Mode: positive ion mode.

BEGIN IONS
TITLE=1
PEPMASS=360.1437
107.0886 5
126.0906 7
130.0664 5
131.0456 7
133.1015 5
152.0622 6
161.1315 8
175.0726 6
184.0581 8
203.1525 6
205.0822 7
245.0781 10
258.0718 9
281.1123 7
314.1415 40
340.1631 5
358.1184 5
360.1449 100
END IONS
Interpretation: Low-mass fragments fit 133.1015 C10H13+. RT 173 s.

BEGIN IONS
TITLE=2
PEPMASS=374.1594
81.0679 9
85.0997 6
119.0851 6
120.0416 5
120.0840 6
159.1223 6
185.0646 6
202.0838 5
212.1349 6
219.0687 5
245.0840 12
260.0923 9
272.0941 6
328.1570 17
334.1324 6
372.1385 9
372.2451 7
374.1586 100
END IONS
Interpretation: Tentative composition C20H24NO6+. RT 181 s.

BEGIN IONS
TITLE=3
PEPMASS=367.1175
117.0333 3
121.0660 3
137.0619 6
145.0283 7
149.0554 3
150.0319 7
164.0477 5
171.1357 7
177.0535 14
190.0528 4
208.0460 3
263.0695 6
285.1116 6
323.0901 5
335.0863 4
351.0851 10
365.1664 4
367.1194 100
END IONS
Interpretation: Tentative composition C21H19O6+. RT 203 s.

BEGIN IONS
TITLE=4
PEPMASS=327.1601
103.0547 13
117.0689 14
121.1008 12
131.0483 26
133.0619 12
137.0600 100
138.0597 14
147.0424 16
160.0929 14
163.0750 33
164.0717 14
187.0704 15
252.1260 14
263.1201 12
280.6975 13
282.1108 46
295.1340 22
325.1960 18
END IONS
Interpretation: Composition C20H23O4+; not identified further. RT 160 s.

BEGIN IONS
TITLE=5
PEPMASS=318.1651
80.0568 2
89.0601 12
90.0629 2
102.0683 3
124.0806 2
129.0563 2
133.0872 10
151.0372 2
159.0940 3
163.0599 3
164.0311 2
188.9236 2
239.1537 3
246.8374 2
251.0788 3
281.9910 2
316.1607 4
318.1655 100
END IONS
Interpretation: Tentative composition C13H24N3O6+. This spectrum alone may not be enough to confirm it. RT 131 s.

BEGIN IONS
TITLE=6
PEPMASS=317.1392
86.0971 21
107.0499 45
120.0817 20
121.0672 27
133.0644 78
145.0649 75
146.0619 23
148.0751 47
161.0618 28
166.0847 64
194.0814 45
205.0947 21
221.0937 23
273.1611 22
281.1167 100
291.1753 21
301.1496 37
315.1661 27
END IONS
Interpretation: Precursor loses 2 H2O to 281.1167. Low-mass fragments fit 120.0817 C8H10N+, 107.0499 C7H7O+, 86.0971 C5H12N+. Often a marker: 120.0817 (phenylalanine immonium), 86.0971 (leucine or isoleucine immonium); isomers are possible. RT 159 s.

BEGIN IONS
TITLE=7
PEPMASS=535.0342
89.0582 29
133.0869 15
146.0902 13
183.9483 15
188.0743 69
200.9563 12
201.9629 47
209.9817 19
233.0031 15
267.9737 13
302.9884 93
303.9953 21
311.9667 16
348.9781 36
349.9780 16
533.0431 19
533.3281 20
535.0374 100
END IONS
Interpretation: Not annotated. RT 170 s.

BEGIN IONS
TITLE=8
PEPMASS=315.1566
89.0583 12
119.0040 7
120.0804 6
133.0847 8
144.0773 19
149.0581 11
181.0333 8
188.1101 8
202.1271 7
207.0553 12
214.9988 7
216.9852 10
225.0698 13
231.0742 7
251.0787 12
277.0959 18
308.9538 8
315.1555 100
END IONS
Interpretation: Low-mass fragments fit 120.0804 C8H10N+. Often a marker: 120.0804 (phenylalanine immonium); isomers are possible. RT 127 s.

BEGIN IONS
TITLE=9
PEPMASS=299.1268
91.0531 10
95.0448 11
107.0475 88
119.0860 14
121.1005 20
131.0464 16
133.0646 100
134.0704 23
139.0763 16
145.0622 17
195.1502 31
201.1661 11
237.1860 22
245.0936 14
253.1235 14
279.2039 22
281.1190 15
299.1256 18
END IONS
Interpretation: Composition C18H19O4+; not identified further. Some main peaks are unassigned, so the spectrum may be mixed. RT 185 s.

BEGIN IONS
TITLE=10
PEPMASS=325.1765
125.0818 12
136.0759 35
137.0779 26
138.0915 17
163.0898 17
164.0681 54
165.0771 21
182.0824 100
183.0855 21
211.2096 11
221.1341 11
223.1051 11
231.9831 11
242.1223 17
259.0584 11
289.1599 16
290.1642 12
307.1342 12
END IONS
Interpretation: Tentative composition C16H25N2O5+. A better scan would help confirm this. RT 80 s.

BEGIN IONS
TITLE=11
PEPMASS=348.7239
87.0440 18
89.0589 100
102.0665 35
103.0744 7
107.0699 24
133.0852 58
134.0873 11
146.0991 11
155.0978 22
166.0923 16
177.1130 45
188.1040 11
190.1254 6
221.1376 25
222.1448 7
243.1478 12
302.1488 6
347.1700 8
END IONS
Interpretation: Low-mass fragments fit 107.0699 C4H11O3+, 89.0589 C4H9O2+, 87.0440 C4H7O2+. Often a marker: 89.0589 (polyethylene glycol unit); isomers are possible. RT 145 s.

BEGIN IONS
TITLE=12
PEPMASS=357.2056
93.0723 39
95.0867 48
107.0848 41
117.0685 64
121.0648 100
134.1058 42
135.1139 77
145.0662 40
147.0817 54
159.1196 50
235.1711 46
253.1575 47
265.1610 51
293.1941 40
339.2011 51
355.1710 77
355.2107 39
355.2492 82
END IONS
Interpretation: Composition C22H29O4+; not identified further. A better scan would help confirm this. RT 182 s.

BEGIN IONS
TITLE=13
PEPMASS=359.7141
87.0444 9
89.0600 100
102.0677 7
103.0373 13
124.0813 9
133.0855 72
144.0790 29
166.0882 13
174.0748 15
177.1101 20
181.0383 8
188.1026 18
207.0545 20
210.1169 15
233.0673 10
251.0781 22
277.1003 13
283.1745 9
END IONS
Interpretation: Low-mass fragments fit 89.0600 C4H9O2+, 87.0444 C4H7O2+. Often a marker: 89.0600 (polyethylene glycol unit); isomers are possible. RT 144 s.

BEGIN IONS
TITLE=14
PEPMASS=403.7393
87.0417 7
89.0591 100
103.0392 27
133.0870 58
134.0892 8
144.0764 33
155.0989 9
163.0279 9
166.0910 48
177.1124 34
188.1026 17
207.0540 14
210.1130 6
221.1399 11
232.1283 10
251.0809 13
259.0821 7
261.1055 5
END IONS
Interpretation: Low-mass fragments fit 103.0392 C4H7O3+, 89.0591 C4H9O2+. Often a marker: 89.0591 (polyethylene glycol unit); isomers are possible. RT 148 s.

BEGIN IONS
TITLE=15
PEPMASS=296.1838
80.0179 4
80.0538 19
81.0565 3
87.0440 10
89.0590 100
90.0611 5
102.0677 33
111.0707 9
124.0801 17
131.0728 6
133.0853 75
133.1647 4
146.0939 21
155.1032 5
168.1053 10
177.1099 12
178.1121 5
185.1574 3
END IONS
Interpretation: Tentative composition C16H26NO4+. A better scan would help confirm this. Confidence 0.59. RT 133 s.
Peaks:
  87.0440 = C4H7O2+

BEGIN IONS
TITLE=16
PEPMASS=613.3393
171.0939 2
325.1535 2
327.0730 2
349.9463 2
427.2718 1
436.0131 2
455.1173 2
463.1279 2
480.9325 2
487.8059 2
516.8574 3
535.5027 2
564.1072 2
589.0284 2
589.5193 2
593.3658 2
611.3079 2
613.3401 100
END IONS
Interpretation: Composition C26H54NaO14+; not identified further. This ion alone may not settle the call. RT 94 s.

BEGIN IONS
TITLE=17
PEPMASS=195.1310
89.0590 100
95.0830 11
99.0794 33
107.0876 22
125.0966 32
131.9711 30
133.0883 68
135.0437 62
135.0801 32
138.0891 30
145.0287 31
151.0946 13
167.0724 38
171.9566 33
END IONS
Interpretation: Unknown. RT 184 s.

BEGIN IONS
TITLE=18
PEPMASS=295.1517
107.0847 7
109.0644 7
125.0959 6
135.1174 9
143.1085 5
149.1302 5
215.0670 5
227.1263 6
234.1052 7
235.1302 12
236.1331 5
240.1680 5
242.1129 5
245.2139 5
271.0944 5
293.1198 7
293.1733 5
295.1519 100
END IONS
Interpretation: Tentative composition C14H24NaO5+. RT 180 s.

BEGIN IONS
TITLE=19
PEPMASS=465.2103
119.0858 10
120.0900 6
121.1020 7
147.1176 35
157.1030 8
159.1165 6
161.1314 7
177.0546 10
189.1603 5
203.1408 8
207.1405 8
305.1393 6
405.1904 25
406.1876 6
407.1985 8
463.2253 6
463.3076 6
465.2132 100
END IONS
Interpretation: Precursor loses C2H4O2 to 405.1904. Low-mass fragments fit 159.1165 C12H15+, 147.1176 C11H15+, 121.1020 C9H13+, 119.0858 C9H11+. RT 193 s.

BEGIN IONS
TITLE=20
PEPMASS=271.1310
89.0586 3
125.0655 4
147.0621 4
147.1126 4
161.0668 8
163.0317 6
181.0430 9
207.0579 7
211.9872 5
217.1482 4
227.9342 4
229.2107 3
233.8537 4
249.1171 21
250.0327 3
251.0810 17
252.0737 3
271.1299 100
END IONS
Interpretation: Low-mass fragments fit 147.1126 C6H15N2O2+, 89.0586 C4H9O2+. Often a marker: 89.0586 (polyethylene glycol unit); isomers are possible. RT 84 s.

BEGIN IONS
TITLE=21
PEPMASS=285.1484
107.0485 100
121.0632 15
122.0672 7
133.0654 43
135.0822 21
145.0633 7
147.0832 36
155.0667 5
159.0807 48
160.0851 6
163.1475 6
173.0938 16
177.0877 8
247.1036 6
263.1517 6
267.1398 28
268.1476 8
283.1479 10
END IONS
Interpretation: C18H21O3+; most likely C18H20O3 as [M+H]+. No structure assigned. A better scan would help confirm this. Confidence 0.71. RT 167 s.
Peaks:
  107.0485 = C7H7O+
  133.0654 = C9H9O+
  159.0807 = C11H11O+
Chance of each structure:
  0.21 Oc1cccc(CC2COCC2Cc2cccc(O)c2)c1 as [M+H]+
  0.18 Enterodiol, OCC(Cc1cccc(O)c1)C(CO)Cc1cccc(O)c1 as [M+H-H2O]+
  0.61 other

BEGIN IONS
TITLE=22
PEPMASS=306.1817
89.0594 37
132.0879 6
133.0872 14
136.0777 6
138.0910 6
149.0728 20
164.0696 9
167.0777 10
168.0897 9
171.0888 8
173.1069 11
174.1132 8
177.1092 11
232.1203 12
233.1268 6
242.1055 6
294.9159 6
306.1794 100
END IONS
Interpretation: Low-mass fragments fit 174.1132 C8H16NO3+, 173.1069 C11H13N2+, 89.0594 C4H9O2+. Often a marker: 89.0594 (polyethylene glycol unit); isomers are possible. RT 126 s.

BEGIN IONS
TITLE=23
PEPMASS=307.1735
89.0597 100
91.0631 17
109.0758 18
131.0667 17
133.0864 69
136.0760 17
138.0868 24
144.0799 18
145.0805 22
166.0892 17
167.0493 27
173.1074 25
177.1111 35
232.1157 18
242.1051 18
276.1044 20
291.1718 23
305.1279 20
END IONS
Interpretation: Low-mass fragments fit 136.0760 C8H10NO+, 109.0758 C6H9N2+, 89.0597 C4H9O2+. Often a marker: 136.0760 (tyrosine immonium), 89.0597 (polyethylene glycol unit); isomers are possible. RT 131 s.

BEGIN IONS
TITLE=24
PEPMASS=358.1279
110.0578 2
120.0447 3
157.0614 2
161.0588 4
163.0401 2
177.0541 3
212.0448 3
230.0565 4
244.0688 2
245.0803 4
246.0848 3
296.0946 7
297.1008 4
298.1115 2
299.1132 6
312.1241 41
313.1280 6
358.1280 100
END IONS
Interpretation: Tentative composition C19H20NO6+. Confidence 0.85. RT 161 s.
Peaks:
  120.0447 = C7H6NO+
  161.0588 = C10H9O2+
  177.0541 = C10H9O3+
  245.0803 = C14H13O4+
  299.1132 = C17H17NO4+•
  312.1241 = C18H18NO4+
  358.1280 = C19H20NO6+ precursor

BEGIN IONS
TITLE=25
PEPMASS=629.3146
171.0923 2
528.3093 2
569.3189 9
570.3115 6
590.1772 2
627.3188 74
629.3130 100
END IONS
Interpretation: Tentative composition C26H54KO14+. This ion alone may not settle the call. RT 130 s.

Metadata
Organism: Homo sapiens
Instrument: maXis
Preparation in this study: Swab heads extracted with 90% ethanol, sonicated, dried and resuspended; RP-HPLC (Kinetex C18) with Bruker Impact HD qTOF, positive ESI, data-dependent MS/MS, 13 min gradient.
Material: feces (swab extract)
Extract: 90% ethanol
Method: RP C18 LC-MS/MS positive, maXis qTOF
Data set: AMG 500 antibiotics 09222016
